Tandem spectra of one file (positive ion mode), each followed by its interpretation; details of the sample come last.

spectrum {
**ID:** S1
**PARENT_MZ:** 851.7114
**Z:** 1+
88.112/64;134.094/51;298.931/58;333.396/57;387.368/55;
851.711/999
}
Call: Ion formula probably C53H96NaO6+. This scan alone may not settle the call.

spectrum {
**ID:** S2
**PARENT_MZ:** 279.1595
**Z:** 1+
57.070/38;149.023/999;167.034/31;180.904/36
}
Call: Ion C16H23O4+, likely [M+H]+ of C16H22O4; structure open. Class: Benzene and substituted derivatives.
Chance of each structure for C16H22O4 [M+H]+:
Octyl hydrogen phthalate, CCCCCCCCOC(=O)c1ccccc1C(=O)O: 0.31
Diisobutyl phthalate, CC(C)COC(=O)c1ccccc1C(=O)OCC(C)C: 0.09
Dibutyl phthalate, CCCCOC(=O)c1ccccc1C(=O)OCCCC: 0.09
something else: 0.51
Peak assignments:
149.023 = C8H5O3+ loss of C8H18O

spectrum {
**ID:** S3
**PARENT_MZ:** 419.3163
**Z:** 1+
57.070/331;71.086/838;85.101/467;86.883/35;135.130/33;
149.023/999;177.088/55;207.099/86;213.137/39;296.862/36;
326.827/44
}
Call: Candidate ion formulas, none certain: C26H43O4+ 0.78. If right, neutral C26H42O4, [M+H]+. If C26H43O4+: main product ions: 149.023 C8H5O3+, 85.101 C6H13+, 71.086 C5H11+, 57.070 C4H9+. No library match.

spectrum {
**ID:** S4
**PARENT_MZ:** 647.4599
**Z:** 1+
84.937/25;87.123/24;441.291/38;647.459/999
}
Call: Tentatively Irgafos 168, CC(C)(C)c1ccc(OP(Oc2ccc(C(C)(C)C)cc2C(C)(C)C)Oc2ccc(C(C)(C)C)cc2C(C)(C)C)c(C(C)(C)C)c1 (C42H63O3P, [M+H]+).

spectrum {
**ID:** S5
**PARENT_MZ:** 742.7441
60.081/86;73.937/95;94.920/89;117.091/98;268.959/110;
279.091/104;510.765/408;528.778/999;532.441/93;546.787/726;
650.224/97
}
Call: Small ions: 117.091 C6H13O2+, 60.081 C3H10N+. Formula: undetermined. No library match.

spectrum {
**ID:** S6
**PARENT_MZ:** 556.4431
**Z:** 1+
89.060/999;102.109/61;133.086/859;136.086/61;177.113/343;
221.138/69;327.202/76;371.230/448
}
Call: Likely Octaethylene glycol monododecyl ether, CCCCCCCCCCCCOCCOCCOCCOCCOCCOCCOCCOCCO or a close isomer (C28H58O9, [M+NH4]+). Class: Organooxygen compounds.
Chance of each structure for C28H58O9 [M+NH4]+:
Octaethylene glycol monododecyl ether, CCCCCCCCCCCCOCCOCCOCCOCCOCCOCCOCCOCCO: 0.75
something else: 0.25
Peak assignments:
371.230 = C16H35O9+ loss of C12H27N
327.202 = C14H31O8+
221.138 = C10H21O5+
177.113 = C8H17O4+
133.086 = C6H13O3+
89.060 = C4H9O2+

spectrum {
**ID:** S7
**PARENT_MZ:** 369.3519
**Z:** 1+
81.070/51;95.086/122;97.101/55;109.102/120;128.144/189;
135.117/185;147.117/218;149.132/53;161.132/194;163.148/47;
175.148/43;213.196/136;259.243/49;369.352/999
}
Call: Tentatively Cholesterol, CC(C)CCCC(C)C1CCC2C3CC=C4CC(O)CCC4(C)C3CCC12C or a related isomer (C27H46O, [M+H-H2O]+). Class: Steroids and steroid derivatives.
Chance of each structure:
Cholesterol, CC(C)CCCC(C)C1CCC2C3CC=C4CC(O)CCC4(C)C3CCC12C as [M+H-H2O]+: 0.24
5-beta-cholestan-3-beta,6-beta-diol, CC(C)CCCC(C)C1CCC2C3CC(O)C4CC(O)CCC4(C)C3CCC12C as [M+H-2H2O]+: 0.07
5alpha-Hydroxycholesterol, CC(C)CCCC(C)C1CCC2C3CCC4(O)CC(O)CCC4(C)C3CCC12C as [M+H-2H2O]+: 0.05
CCCCCCC(C)C1CCC2C3CC=C4CC(O)CCC4(C)C3CCC12C as [M+H-H2O]+: 0.04
5beta-cholestane-3alpha,7alpha-diol, CC(C)CCCC(C)C1CCC2C3C(O)CC4CC(O)CCC4(C)C3CCC12C as [M+H-2H2O]+: 0.04
something else: 0.56
Peak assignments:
369.352 = C27H45+ precursor
259.243 = C19H31+ loss of C8H14
175.148 = C13H19+ loss of C14H26
163.148 = C12H19+
161.132 = C12H17+
149.132 = C11H17+
147.117 = C11H15+
135.117 = C10H15+
109.102 = C8H13+
97.101 = C7H13+
95.086 = C7H11+
81.070 = C6H9+

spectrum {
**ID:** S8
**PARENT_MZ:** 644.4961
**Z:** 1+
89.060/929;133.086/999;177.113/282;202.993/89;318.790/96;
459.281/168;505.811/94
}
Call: Ion C32H70NO11+, likely [M+NH4]+ of C32H66O11; structure open. Class: Organooxygen compounds.
Chance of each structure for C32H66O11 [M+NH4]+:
CCCCCCCCCCCCOCCOCCOCCOCCOCCOCCOCCOCCOCCOCCO: 0.37
CC(C)CC(C)CC(CC(C)C)OCCOCCOCCOCCOCCOCCOCCOCCOCCOCCO: 0.06
CCCCCCCCCCC(C)OCCOCCOCCOCCOCCOCCOCCOCCOCCOCCO (in silico): 0.04
something else: 0.53
Peak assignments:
459.281 = C20H43O11+ loss of C12H27N
177.113 = C8H17O4+
133.086 = C6H13O3+
89.060 = C4H9O2+

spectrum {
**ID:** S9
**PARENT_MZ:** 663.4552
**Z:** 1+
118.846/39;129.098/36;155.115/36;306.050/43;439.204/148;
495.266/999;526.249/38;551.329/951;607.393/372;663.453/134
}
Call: Likely Tris(2,4-di-tert-butylphenyl)phosphate, CC(C)(C)c1ccc(OP(=O)(Oc2ccc(C(C)(C)C)cc2C(C)(C)C)Oc2ccc(C(C)(C)C)cc2C(C)(C)C)c(C(C)(C)C)c1 (C42H63O4P, [M+H]+). Class: Organic phosphoric acids and derivatives.
Chance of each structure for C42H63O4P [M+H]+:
Tris(2,4-di-tert-butylphenyl)phosphate, CC(C)(C)c1ccc(OP(=O)(Oc2ccc(C(C)(C)C)cc2C(C)(C)C)Oc2ccc(C(C)(C)C)cc2C(C)(C)C)c(C(C)(C)C)c1: 0.80
tris(3,5-ditert-butylphenyl) phosphate, CC(C)(C)c1cc(OP(=O)(Oc2cc(C(C)(C)C)cc(C(C)(C)C)c2)Oc2cc(C(C)(C)C)cc(C(C)(C)C)c2)cc(C(C)(C)C)c1: 0.04
something else: 0.16
Peak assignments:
663.453 = C42H64O4P+ precursor
607.393 = C38H56O4P+ loss of C4H8
551.329 = C34H48O4P+ loss of C8H16
495.266 = C30H40O4P+ loss of C12H24
439.204 = C26H32O4P+

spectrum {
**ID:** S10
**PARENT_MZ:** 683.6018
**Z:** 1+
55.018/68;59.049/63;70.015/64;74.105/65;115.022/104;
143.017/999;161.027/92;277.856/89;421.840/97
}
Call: Ion C42H83O4S+, likely [M+H]+ of C42H82O4S; structure open. This scan alone may not settle the call.
Chance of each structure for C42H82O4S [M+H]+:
octadecyl 3-(3-octadecoxy-3-oxopropyl)sulfanylpropanoate, CCCCCCCCCCCCCCCCCCOC(=O)CCSCCC(=O)OCCCCCCCCCCCCCCCCCC: 0.28
CC(C)CCCCCCCCCCCCCCCOC(=O)CCSCCC(=O)OCCCCCCCCCCCCCCCC(C)C: 0.03
something else: 0.69
Peak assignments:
161.027 = C6H9O3S+
143.017 = C6H7O2S+
115.022 = C5H7OS+
59.049 = C3H7O+
55.018 = C3H3O+

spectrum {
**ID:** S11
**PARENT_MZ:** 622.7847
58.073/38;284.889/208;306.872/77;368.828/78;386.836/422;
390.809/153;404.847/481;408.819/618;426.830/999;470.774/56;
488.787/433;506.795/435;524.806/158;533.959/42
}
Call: Likely inorganic or metal-containing ion.

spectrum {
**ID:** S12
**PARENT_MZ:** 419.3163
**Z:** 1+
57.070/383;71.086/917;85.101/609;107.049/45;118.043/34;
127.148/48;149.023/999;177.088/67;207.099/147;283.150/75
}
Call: Candidate ion formulas, none certain: C26H43O4+ 0.88. If C26H43O4+: fragment formulas: 149.023 C8H5O3+, 127.148 C9H19+, 107.049 C7H7O+, 85.101 C6H13+, 71.086 C5H11+, 57.070 C4H9+. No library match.

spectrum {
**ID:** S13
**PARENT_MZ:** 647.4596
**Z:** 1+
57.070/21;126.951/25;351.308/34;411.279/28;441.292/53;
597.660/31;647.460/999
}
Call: Ion formula probably C42H64O3P+. This scan alone may not settle the call.

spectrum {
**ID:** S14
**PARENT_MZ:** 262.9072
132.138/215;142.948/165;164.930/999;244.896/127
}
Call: Likely inorganic or metal-containing ion.

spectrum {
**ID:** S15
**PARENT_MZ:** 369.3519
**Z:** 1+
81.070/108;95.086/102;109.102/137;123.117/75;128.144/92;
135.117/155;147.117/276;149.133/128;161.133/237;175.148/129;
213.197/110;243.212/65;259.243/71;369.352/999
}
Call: Tentatively 5-beta-cholestan-3-beta,6-beta-diol, CC(C)CCCC(C)C1CCC2C3CC(O)C4CC(O)CCC4(C)C3CCC12C or a related isomer (C27H48O2, [M+H-2H2O]+). Class: Steroids and steroid derivatives.
Chance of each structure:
Cholesterol, CC(C)CCCC(C)C1CCC2C3CC=C4CC(O)CCC4(C)C3CCC12C as [M+H-H2O]+: 0.30
5-beta-cholestan-3-beta,6-beta-diol, CC(C)CCCC(C)C1CCC2C3CC(O)C4CC(O)CCC4(C)C3CCC12C as [M+H-2H2O]+: 0.05
something else: 0.65
Peak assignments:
369.352 = C27H45+ precursor
259.243 = C19H31+ loss of C8H14
175.148 = C13H19+ loss of C14H26
161.133 = C12H17+
149.133 = C11H17+
147.117 = C11H15+
135.117 = C10H15+
123.117 = C9H15+
109.102 = C8H13+
95.086 = C7H11+
81.070 = C6H9+

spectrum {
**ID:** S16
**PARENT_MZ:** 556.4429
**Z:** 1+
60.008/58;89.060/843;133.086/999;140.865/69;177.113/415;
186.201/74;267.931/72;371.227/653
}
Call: Likely Octaethylene glycol monododecyl ether, CCCCCCCCCCCCOCCOCCOCCOCCOCCOCCOCCOCCO or a close isomer (C28H58O9, [M+NH4]+). Class: Organooxygen compounds.
Chance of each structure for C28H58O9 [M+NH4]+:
Octaethylene glycol monododecyl ether, CCCCCCCCCCCCOCCOCCOCCOCCOCCOCCOCCOCCO: 0.75
something else: 0.25
Peak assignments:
371.227 = C16H35O9+ loss of C12H27N
177.113 = C8H17O4+
133.086 = C6H13O3+
89.060 = C4H9O2+

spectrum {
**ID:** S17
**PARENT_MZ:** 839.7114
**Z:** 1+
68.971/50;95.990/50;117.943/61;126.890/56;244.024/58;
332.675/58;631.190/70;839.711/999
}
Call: Ion formula C52H96NaO6+; adduct and structure open. This ion alone may not settle the call.

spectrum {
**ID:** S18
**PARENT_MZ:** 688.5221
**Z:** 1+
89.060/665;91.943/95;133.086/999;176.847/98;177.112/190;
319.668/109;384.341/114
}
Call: Tentatively CCCCCCCCCCCCOCCOCCOCCOCCOCCOCCOCCOCCOCCOCCOCCO or a related isomer (C34H70O12, [M+NH4]+). Class: Organooxygen compounds.
Chance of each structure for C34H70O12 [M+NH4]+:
CCCCCCCCCCCCOCCOCCOCCOCCOCCOCCOCCOCCOCCOCCOCCO: 0.67
something else: 0.33
Peak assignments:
177.112 = C8H17O4+
133.086 = C6H13O3+
89.060 = C4H9O2+

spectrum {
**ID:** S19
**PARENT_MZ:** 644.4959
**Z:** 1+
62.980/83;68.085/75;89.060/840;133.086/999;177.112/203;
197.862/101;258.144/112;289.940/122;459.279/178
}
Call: Ion C32H70NO11+, likely [M+NH4]+ of C32H66O11; structure open. Class: Organooxygen compounds.
Chance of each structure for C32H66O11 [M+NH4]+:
CCCCCCCCCCCCOCCOCCOCCOCCOCCOCCOCCOCCOCCOCCO: 0.37
CC(C)CC(C)CC(CC(C)C)OCCOCCOCCOCCOCCOCCOCCOCCOCCOCCO: 0.06
CCCCCCCCCCC(C)OCCOCCOCCOCCOCCOCCOCCOCCOCCOCCO (in silico): 0.04
something else: 0.53
Peak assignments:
459.279 = C20H43O11+ loss of C12H27N
177.112 = C8H17O4+
133.086 = C6H13O3+
89.060 = C4H9O2+

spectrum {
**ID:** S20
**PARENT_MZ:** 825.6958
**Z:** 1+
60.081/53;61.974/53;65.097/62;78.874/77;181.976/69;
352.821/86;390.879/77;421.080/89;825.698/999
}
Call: Ion formula C51H94NaO6+; adduct and structure open. This scan alone may not settle the call.

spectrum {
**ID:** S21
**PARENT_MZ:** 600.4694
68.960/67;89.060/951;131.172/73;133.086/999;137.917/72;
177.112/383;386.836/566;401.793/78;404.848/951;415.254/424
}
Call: Likely Polidocanol, CCCCCCCCCCCCOCCOCCOCCOCCOCCOCCOCCOCCOCCO or a close isomer (C30H62O10, [M+NH4]+). Class: Organooxygen compounds.
Chance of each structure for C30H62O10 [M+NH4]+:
Polidocanol, CCCCCCCCCCCCOCCOCCOCCOCCOCCOCCOCCOCCOCCO: 0.88
something else: 0.12
Peak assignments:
415.254 = C18H39O10+ loss of C12H27N
177.112 = C8H17O4+
133.086 = C6H13O3+
89.060 = C4H9O2+

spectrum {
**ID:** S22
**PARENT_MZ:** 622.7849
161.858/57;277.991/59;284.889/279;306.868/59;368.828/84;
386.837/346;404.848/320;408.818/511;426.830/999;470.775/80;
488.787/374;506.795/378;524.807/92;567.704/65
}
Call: Likely inorganic or metal-containing ion.

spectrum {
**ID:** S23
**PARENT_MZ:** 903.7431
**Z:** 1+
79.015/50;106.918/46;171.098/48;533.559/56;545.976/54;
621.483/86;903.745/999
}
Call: Ion formula C57H100NaO6+; adduct and structure open. This ion alone may not settle the call.

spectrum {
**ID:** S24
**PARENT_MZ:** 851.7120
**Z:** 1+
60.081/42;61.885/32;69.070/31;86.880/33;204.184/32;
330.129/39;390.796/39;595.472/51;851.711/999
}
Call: Ion formula C53H96NaO6+; adduct and structure open. This ion alone may not settle the call.

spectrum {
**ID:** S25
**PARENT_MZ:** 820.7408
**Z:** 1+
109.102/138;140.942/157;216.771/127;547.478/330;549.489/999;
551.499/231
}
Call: Ion C51H98NO6+, likely [M+NH4]+ of C51H94O6; structure open. Class: Glycerolipids. This scan alone may not settle the call.
Peak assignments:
549.489 = C35H65O4+
109.102 = C8H13+

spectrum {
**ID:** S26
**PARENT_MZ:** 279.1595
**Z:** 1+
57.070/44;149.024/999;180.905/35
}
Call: Tentatively MEHP, CCCCC(CC)COC(=O)c1ccccc1C(=O)O (C16H22O4, [M+H]+). Class: Benzene and substituted derivatives.
Chance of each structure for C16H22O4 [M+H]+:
MEHP, CCCCC(CC)COC(=O)c1ccccc1C(=O)O: 0.65
Octyl hydrogen phthalate, CCCCCCCCOC(=O)c1ccccc1C(=O)O: 0.04
something else: 0.31
Peak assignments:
149.024 = C8H5O3+ loss of C8H18O
57.070 = C4H9+

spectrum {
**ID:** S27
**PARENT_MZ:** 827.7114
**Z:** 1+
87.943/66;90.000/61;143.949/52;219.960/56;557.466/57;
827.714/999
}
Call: Ion formula C51H96NaO6+; adduct and structure open. This scan alone may not settle the call.

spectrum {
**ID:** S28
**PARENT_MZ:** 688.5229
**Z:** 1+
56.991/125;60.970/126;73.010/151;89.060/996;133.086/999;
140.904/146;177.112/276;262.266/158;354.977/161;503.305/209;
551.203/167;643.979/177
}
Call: Tentatively CCCCCCCCCCCCOCCOCCOCCOCCOCCOCCOCCOCCOCCOCCOCCO or a related isomer (C34H70O12, [M+NH4]+). Class: Organooxygen compounds.
Chance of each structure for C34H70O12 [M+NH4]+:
CCCCCCCCCCCCOCCOCCOCCOCCOCCOCCOCCOCCOCCOCCOCCO: 0.64
something else: 0.36
Peak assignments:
503.305 = C22H47O12+ loss of C12H27N
177.112 = C8H17O4+
133.086 = C6H13O3+
89.060 = C4H9O2+

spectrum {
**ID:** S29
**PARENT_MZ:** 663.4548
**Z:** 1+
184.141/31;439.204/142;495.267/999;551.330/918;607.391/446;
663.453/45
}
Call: Likely Tris(2,4-di-tert-butylphenyl)phosphate, CC(C)(C)c1ccc(OP(=O)(Oc2ccc(C(C)(C)C)cc2C(C)(C)C)Oc2ccc(C(C)(C)C)cc2C(C)(C)C)c(C(C)(C)C)c1 (C42H63O4P, [M+H]+). Class: Organic phosphoric acids and derivatives.
Chance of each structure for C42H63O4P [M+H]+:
Tris(2,4-di-tert-butylphenyl)phosphate, CC(C)(C)c1ccc(OP(=O)(Oc2ccc(C(C)(C)C)cc2C(C)(C)C)Oc2ccc(C(C)(C)C)cc2C(C)(C)C)c(C(C)(C)C)c1: 0.80
tris(3,5-ditert-butylphenyl) phosphate, CC(C)(C)c1cc(OP(=O)(Oc2cc(C(C)(C)C)cc(C(C)(C)C)c2)Oc2cc(C(C)(C)C)cc(C(C)(C)C)c2)cc(C(C)(C)C)c1: 0.04
something else: 0.16
Peak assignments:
663.453 = C42H64O4P+ precursor
607.391 = C38H56O4P+ loss of C4H8
551.330 = C34H48O4P+ loss of C8H16
495.267 = C30H40O4P+ loss of C12H24
439.204 = C26H32O4P+

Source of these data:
Source: Homo sapiens
Instrument: Thermo Q Exactive Orbitrap
Preparation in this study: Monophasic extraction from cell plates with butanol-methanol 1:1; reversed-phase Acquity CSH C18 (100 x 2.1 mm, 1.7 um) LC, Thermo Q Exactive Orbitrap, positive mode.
Extract: butanol-methanol 1:1
Genotype: THEM6 knockout 2 (CRISPR)
Material: prostate cancer cells
Strain: 22Rv1
This injection: condition: 22rv1_T6_KO2
Title: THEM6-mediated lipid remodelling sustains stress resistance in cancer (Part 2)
